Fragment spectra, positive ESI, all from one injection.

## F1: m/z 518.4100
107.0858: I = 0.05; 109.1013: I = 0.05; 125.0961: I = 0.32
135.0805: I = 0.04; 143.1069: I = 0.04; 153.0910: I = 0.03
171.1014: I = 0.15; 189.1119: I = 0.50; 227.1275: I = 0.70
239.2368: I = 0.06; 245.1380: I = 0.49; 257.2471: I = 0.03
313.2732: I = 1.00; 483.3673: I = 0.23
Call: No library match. Formula: undetermined. By mass alone: 125.0961 C8H13O+, 109.1013 C8H13+. Observed at 7.1 min.

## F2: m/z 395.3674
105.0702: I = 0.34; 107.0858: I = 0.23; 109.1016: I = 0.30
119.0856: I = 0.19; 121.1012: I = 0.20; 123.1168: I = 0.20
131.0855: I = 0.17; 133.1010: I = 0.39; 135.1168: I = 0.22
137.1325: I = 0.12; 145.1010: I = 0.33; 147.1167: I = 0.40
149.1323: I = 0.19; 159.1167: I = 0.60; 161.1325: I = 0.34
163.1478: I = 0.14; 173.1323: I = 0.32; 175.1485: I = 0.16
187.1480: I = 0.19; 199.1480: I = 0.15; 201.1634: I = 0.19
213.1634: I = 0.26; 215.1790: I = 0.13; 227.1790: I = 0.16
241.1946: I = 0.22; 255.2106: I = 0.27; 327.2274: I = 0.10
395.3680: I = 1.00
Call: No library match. Formula: undetermined. By mass alone: 173.1323 C13H17+, 163.1478 C12H19+, 161.1325 C12H17+, 159.1167 C12H15+, 149.1323 C11H17+, 147.1167 C11H15+, 145.1010 C11H13+, 137.1325 C10H17+, 135.1168 C10H15+, 133.1010 C10H13+, 131.0855 C10H11+, 123.1168 C9H15+, 119.0856 C9H11+, 109.1016 C8H13+, 107.0858 C8H11+, 105.0702 C8H9+. Observed at 7.1 min.

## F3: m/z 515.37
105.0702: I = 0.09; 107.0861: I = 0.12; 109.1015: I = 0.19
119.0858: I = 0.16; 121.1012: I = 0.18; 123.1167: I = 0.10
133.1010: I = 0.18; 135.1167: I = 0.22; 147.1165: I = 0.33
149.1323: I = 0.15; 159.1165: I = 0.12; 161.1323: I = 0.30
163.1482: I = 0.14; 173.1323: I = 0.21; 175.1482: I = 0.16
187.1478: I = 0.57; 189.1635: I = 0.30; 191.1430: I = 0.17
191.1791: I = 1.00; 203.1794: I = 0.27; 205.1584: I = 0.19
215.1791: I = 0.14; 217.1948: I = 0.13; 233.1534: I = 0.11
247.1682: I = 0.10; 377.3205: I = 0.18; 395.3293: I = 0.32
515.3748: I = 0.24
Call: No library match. Formula: undetermined. By mass alone: 173.1323 C13H17+, 163.1482 C12H19+, 161.1323 C12H17+, 159.1165 C12H15+, 149.1323 C11H17+, 147.1165 C11H15+, 135.1167 C10H15+, 133.1010 C10H13+, 123.1167 C9H15+, 119.0858 C9H11+, 109.1015 C8H13+, 107.0861 C8H11+, 105.0702 C8H9+. Observed at 7.1 min.

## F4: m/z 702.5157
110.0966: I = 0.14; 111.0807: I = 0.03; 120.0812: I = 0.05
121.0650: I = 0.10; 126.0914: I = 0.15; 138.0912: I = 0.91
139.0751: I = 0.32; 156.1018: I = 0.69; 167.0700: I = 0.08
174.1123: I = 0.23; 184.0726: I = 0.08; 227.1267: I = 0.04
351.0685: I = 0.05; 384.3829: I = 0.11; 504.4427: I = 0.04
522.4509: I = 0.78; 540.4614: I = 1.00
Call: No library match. Formula: undetermined. By mass alone: 174.1123 C8H16NO3+, 156.1018 C8H14NO2+, 138.0912 C8H12NO+, 126.0914 C7H12NO+, 121.0650 C8H9O+, 110.0966 C7H12N+. Observed at 7.2 min.

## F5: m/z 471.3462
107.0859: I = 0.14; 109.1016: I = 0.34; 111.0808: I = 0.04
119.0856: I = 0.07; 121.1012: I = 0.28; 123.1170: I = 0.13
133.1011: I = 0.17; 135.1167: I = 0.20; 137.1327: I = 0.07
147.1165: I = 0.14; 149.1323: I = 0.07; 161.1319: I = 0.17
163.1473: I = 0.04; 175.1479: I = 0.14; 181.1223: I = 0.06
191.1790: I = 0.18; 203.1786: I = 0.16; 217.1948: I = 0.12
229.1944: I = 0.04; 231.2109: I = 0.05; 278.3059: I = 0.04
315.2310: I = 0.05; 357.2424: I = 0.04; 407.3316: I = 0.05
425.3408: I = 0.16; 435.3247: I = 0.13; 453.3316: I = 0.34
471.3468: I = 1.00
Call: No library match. Formula: undetermined. By mass alone: 163.1473 C12H19+, 161.1319 C12H17+, 149.1323 C11H17+, 147.1165 C11H15+, 137.1327 C10H17+, 135.1167 C10H15+, 133.1011 C10H13+, 123.1170 C9H15+, 119.0856 C9H11+, 111.0808 C7H11O+, 109.1016 C8H13+, 107.0859 C8H11+. Observed at 7.0 min.

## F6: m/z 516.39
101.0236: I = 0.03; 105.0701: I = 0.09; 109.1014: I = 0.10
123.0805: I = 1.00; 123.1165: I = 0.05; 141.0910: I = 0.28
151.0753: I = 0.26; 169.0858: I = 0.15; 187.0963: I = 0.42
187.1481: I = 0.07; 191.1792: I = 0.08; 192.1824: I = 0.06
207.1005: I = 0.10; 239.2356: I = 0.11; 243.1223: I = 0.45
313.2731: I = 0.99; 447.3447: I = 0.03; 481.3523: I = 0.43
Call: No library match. Formula: undetermined. By mass alone: 141.0910 C8H13O2+, 123.0805 C8H11O+, 109.1014 C8H13+, 105.0701 C8H9+. Observed at 7.1 min.

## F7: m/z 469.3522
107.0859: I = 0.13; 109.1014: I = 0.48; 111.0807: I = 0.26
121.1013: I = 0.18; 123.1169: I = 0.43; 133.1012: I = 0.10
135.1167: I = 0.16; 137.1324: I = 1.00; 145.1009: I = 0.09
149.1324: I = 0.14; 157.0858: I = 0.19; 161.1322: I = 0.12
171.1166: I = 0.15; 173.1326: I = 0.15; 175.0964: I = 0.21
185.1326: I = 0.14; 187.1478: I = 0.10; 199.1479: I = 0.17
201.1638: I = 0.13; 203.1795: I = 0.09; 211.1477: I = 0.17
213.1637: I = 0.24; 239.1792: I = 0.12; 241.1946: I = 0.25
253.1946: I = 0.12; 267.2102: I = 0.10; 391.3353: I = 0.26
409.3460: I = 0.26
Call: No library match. Formula: undetermined. By mass alone: 173.1326 C13H17+, 171.1166 C13H15+, 161.1322 C12H17+, 157.0858 C8H13O3+, 149.1324 C11H17+, 145.1009 C11H13+, 137.1324 C10H17+, 135.1167 C10H15+, 133.1012 C10H13+, 123.1169 C9H15+, 111.0807 C7H11O+, 109.1014 C8H13+, 107.0859 C8H11+. Observed at 7.0 min.

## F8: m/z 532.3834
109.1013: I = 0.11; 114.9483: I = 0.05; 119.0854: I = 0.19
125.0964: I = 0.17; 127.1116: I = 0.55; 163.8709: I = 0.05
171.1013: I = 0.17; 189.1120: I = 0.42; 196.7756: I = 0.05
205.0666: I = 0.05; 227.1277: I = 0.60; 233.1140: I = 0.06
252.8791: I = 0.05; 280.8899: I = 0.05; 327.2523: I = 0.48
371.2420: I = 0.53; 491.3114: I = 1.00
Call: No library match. Formula: undetermined. By mass alone: 127.1116 C8H15O+, 125.0964 C8H13O+, 119.0854 C9H11+, 109.1013 C8H13+. Observed at 7.0 min.

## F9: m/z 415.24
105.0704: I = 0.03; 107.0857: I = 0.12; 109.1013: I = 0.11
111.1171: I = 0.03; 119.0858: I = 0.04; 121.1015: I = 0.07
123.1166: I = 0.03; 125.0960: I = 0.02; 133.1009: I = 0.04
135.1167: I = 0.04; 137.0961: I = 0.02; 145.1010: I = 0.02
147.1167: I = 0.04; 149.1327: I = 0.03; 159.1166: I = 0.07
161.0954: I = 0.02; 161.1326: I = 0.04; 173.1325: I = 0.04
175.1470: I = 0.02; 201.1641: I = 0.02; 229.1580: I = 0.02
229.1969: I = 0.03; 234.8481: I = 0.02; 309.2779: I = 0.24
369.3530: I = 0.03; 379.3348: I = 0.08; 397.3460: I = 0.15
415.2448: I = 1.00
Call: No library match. Formula: undetermined. By mass alone: 173.1325 C13H17+, 161.1326 C12H17+, 159.1166 C12H15+, 149.1327 C11H17+, 147.1167 C11H15+, 145.1010 C11H13+, 137.0961 C9H13O+, 135.1167 C10H15+, 133.1009 C10H13+, 125.0960 C8H13O+, 123.1166 C9H15+, 119.0858 C9H11+, 111.1171 C8H15+, 109.1013 C8H13+, 107.0857 C8H11+, 105.0704 C8H9+. Observed at 7.1 min.

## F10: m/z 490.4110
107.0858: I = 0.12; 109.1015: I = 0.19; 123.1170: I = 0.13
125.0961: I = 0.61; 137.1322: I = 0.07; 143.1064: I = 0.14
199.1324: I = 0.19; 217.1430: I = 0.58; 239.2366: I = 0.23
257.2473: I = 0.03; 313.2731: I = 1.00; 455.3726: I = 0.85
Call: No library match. Formula: undetermined. By mass alone: 143.1064 C8H15O2+, 137.1322 C10H17+, 125.0961 C8H13O+, 123.1170 C9H15+, 109.1015 C8H13+, 107.0858 C8H11+. Observed at 7.2 min.

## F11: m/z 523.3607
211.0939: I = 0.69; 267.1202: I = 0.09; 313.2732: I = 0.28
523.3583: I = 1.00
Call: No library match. Formula: undetermined. Observed at 7.1 min.

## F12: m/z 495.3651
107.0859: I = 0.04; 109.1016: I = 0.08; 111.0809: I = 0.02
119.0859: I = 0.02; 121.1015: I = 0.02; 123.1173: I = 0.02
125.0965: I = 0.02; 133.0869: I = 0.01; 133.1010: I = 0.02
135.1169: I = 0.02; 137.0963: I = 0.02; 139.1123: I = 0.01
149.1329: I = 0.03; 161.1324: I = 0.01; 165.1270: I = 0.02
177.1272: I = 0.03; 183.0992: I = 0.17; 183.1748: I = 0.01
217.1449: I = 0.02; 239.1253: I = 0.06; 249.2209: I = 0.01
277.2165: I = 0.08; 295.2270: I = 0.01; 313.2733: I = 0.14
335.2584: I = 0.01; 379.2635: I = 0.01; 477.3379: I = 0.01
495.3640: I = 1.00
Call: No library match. Formula: undetermined. By mass alone: 161.1324 C12H17+, 149.1329 C11H17+, 139.1123 C9H15O+, 137.0963 C9H13O+, 135.1169 C10H15+, 133.1010 C10H13+, 125.0965 C8H13O+, 123.1173 C9H15+, 119.0859 C9H11+, 111.0809 C7H11O+, 109.1016 C8H13+, 107.0859 C8H11+. Observed at 7.1 min.

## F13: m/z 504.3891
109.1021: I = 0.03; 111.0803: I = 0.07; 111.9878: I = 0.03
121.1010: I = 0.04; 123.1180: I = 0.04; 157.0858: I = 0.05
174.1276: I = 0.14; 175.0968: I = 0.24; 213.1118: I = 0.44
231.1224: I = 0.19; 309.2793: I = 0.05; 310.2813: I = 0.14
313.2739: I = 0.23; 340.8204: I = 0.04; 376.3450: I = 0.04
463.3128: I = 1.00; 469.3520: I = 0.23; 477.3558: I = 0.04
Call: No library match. Formula: undetermined. By mass alone: 174.1276 C12H16N+, 111.0803 C7H11O+. Observed at 7.1 min.

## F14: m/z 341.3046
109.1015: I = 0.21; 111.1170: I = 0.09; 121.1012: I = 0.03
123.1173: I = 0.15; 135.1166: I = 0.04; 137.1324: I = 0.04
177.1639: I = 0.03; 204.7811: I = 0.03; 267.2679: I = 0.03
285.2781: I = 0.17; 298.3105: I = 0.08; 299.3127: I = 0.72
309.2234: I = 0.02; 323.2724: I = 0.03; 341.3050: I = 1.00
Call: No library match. Formula: undetermined. By mass alone: 137.1324 C10H17+, 135.1166 C10H15+, 123.1173 C9H15+, 111.1170 C8H15+, 109.1015 C8H13+. Observed at 7.1 min.

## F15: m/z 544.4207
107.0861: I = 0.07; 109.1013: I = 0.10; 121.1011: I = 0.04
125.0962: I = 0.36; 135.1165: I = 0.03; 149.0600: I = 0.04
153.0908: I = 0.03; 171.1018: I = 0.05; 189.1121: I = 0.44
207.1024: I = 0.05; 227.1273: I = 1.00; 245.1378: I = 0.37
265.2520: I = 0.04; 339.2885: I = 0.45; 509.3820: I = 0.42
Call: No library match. Formula: undetermined. By mass alone: 171.1018 C9H15O3+, 125.0962 C8H13O+, 109.1013 C8H13+, 107.0861 C8H11+. Observed at 7.2 min.

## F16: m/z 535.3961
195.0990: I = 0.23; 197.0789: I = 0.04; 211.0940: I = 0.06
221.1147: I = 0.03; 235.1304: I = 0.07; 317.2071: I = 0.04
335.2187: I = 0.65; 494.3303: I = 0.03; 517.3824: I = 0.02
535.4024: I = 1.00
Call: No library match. Formula: undetermined. Observed at 7.0 min.

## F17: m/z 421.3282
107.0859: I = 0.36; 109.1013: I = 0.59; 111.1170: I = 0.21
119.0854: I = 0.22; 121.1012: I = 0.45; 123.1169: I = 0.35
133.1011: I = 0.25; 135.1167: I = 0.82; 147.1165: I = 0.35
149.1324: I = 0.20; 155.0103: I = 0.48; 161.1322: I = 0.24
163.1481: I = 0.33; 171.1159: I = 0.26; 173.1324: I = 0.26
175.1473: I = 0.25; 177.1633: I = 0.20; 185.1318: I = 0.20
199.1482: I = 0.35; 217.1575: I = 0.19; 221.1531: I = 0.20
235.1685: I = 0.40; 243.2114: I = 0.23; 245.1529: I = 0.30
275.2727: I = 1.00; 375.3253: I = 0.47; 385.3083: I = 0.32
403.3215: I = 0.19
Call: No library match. Formula: undetermined. By mass alone: 173.1324 C13H17+, 171.1159 C13H15+, 163.1481 C12H19+, 161.1322 C12H17+, 149.1324 C11H17+, 147.1165 C11H15+, 135.1167 C10H15+, 133.1011 C10H13+, 123.1169 C9H15+, 119.0854 C9H11+, 111.1170 C8H15+, 109.1013 C8H13+, 107.0859 C8H11+. Observed at 7.0 min.

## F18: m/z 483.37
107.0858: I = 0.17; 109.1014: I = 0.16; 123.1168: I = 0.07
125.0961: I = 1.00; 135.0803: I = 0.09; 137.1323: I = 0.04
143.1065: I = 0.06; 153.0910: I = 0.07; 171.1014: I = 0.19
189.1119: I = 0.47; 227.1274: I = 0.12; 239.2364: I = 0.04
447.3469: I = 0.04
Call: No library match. Formula: undetermined. By mass alone: 143.1065 C8H15O2+, 135.0803 C9H11O+, 125.0961 C8H13O+, 123.1168 C9H15+, 109.1014 C8H13+, 107.0858 C8H11+. Observed at 7.1 min.

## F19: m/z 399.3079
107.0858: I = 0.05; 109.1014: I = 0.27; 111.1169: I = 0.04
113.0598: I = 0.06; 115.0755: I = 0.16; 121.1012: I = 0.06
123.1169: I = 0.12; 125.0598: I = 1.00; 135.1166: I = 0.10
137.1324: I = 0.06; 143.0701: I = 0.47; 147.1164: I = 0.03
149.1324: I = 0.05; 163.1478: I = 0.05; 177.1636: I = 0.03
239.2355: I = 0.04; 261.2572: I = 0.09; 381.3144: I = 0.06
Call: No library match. Formula: undetermined. By mass alone: 163.1478 C12H19+, 143.0701 C7H11O3+, 137.1324 C10H17+, 135.1166 C10H15+, 125.0598 C7H9O2+, 123.1169 C9H15+, 115.0755 C6H11O2+, 113.0598 C6H9O2+, 109.1014 C8H13+. Observed at 7.0 min.

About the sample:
The study covers: Homo sapiens, Felis catus
MS platform: qExactive
Method: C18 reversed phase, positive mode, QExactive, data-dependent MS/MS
Extract: 70% methanol swab extract
Title: Fermentation Festival Samples GNPS
